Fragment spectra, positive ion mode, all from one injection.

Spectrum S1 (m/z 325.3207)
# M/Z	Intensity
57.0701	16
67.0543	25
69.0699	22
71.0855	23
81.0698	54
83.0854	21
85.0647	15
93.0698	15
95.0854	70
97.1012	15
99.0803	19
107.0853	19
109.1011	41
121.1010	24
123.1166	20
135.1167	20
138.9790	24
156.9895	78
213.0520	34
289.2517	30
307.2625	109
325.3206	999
Fragments with one fitting formula: 123.1166 C9H15+, 121.1010 C9H13+, 109.1011 C8H13+, 107.0853 C8H11+, 99.0803 C6H11O+, 97.1012 C7H13+, 95.0854 C7H11+, 93.0698 C7H9+, 85.0647 C5H9O+, 83.0854 C6H11+, 81.0698 C6H9+, 71.0855 C5H11+, 69.0699 C5H9+, 67.0543 C5H7+, 57.0701 C4H9+. tR 389 s.

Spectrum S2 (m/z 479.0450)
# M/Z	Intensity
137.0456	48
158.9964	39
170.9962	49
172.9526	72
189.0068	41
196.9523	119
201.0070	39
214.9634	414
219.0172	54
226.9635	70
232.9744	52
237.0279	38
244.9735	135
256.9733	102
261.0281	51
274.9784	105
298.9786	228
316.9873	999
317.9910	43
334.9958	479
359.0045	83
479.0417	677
Reads as inorganic or metal-containing ion. (p = 0.80). tR 21 s.

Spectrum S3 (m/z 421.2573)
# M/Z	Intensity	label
69.9874	22
71.0493	21	C4H7O+
81.0698	37	C6H9+
93.0696	31	C7H9+
95.0854	44	C7H11+
97.0650	22	C6H9O+
99.0442	25	C5H7O2+
107.0855	40	C8H11+
109.0650	38	C7H9O+
109.1015	27	C8H13+
111.0807	25	C7H11O+
119.0860	23	C9H11+
121.1014	23	C9H13+
123.0803	33	C8H11O+
125.0958	33	C8H13O+
127.1121	27	C8H15O+
133.1014	26	C10H13+
135.0805	24	C9H11O+
149.0966	25	C10H13O+
201.1495	21
403.2472	34	C24H35O5+ (H2O lost)
421.2586	999	precursor
Ion formula probably C24H37O6+. A better scan would help confirm this. (p = 0.88). tR 323 s.

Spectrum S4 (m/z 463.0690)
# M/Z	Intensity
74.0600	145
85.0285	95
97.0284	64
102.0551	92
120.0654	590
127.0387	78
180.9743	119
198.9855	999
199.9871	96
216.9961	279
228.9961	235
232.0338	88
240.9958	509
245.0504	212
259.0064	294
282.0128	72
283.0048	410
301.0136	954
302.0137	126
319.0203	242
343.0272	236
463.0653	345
Mass differences fit C6H12O6 to 283.0048. Fragments with one fitting formula: 127.0387 C6H7O3+, 120.0654 C4H10NO3+, 102.0551 C4H8NO2+, 97.0284 C5H5O2+, 85.0285 C4H5O2+, 74.0600 C3H8NO+. tR 20 s.

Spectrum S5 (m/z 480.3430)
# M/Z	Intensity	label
57.0701	66	C4H9+
67.0543	92	C5H7+
69.0699	73	C5H9+
71.0855	77	C5H11+
81.0698	158	C6H9+
83.0854	94	C6H11+
86.0963	332	C5H12N+
89.0596	64
95.0854	154	C7H11+
97.1011	122	C7H13+
104.1069	714	C5H14NO+
107.0853	95	C8H11+
109.1011	105	C8H13+
121.1010	80	C9H13+
124.9997	167	C2H6O4P+
125.0960	139	C8H13O+
181.0258	149	C5H10O5P+
184.0732	230	C5H15NO4P+
189.1123	78
240.0988	136	C8H19NO5P+
339.2889	114	C21H39O3+ (C3H12NO3P lost)
480.3463	999	precursor
Tentatively the lipid LPC O-16:1 (C24H50NO6P, [M+H]+). (p = 0.58). tR 402 s.

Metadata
Source given for the study: built environment
Mass spectrometer: Q Exactive
Material: plastic surface swab
Method: C18 positive ESI Q Exactive Plus
Setting: teaching building
Extract: 50% ethanol
Surface location: garbage_can
Study: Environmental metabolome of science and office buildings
